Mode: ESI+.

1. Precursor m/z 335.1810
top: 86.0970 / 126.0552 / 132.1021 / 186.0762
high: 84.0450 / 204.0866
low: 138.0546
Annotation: Precursor loses C8H13NO5 to 132.1021. Fragments: 204.0866 C8H14NO5+, 186.0762 C8H12NO4+, 132.1021 C6H14NO2+, 126.0552 C6H8NO2+, 86.0970 C5H12N+, 84.0450 C4H6NO+. Best ion formula, uncertain: C14H27N2O7+. Estimated probability 0.51. Retention time: 1.8 min.

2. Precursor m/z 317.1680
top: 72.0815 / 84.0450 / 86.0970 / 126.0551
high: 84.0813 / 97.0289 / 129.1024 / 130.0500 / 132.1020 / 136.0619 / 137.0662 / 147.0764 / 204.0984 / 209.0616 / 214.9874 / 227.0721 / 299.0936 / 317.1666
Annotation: By mass alone: 147.0764 C5H11N2O3+, 136.0619 C5H6N5+, 132.1020 C6H14NO2+, 86.0970 C5H12N+, 84.0450 C4H6NO+. Possible markers: 136.0619 (protonated adenine), 86.0970 (leucine or isoleucine immonium), 84.0450 (glutamate or glutamine fragment). Formula: undetermined. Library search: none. Retention time: 2.1 min.

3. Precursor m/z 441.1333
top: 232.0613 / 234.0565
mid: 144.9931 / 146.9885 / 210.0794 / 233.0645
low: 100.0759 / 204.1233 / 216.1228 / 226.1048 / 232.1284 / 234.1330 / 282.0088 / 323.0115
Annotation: Fragments: 210.0794 C7H16NO4S+, 144.9931 C3H6NaO3S+. Best ion formula, uncertain: C14H30N2NaO8S2+. Estimated probability 0.86. Retention time: 1.6 min.

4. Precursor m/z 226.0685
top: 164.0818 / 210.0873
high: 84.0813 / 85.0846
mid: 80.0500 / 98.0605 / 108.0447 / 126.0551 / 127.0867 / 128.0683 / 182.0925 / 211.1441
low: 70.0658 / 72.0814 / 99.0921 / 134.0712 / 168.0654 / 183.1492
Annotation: Best ion formula, uncertain: C8H13NNaO5+. Another ion of the same compound would help confirm this. Some main peaks are unassigned, so the spectrum may be mixed. Retention time: 1.8 min.

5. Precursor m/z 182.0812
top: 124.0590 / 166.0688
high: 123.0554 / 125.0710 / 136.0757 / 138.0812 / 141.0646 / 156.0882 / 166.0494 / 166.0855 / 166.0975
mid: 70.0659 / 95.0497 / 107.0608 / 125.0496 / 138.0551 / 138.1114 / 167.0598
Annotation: Precursor loses CH2O2 to 136.0757. Peaks explained: 166.0494 C8H8NO3+, 136.0757 C8H10NO+, 95.0497 C6H7O+, 70.0659 C4H8N+. C9H12NO3+; most likely C9H11NO3 as [M+H]+. No structure assigned. Some main peaks are unassigned, so the spectrum may be mixed. Retention time: 1.9 min.

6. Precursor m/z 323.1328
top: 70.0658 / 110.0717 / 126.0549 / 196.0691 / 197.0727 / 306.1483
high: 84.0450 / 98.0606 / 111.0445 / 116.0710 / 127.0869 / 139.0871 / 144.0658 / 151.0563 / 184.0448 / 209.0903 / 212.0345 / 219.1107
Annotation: By mass alone: 127.0869 C6H11N2O+, 126.0549 C6H8NO2+, 116.0710 C5H10NO2+, 110.0717 C5H8N3+, 84.0450 C4H6NO+. Possible markers: 110.0717 (histidine immonium), 84.0450 (glutamate or glutamine fragment). Formula: undetermined. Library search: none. Retention time: 2.0 min.

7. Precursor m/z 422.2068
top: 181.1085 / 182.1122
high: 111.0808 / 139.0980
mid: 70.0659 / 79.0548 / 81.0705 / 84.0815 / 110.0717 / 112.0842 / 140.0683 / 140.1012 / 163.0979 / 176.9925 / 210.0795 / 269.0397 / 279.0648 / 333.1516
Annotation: By mass alone: 163.0979 C8H11N4+, 139.0980 C6H11N4+, 111.0808 C7H11O+, 110.0717 C5H8N3+, 79.0548 C6H7+. Formula: undetermined. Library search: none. Retention time: 2.2 min.

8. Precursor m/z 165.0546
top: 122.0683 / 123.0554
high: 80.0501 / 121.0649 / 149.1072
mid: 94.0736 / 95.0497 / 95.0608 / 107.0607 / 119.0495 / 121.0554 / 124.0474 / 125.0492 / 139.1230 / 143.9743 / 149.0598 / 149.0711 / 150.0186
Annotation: Precursor loses CO2 to 121.0649. Main product ions: 121.0649 C8H9O+, 119.0495 C8H7O+, 95.0497 C6H7O+. Best ion formula, uncertain: C9H9O3+. Some main peaks are unassigned, so the spectrum may be mixed. Retention time: 2.2 min.

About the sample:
Acquired on: Q Exactive
Run type: medium control
Medium: modified maltose-yeast extract-malt extract agar
Study: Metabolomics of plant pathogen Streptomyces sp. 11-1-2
Tags: Streptomyces, Phytotoxin, Plant pathogen, metabolomics
